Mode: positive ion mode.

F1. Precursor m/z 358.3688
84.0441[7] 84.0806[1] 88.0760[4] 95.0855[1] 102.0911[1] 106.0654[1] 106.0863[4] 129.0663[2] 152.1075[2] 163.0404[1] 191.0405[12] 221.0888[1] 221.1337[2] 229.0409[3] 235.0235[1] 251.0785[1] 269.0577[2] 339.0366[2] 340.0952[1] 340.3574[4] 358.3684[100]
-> Ion formula probably C22H48NO2+.
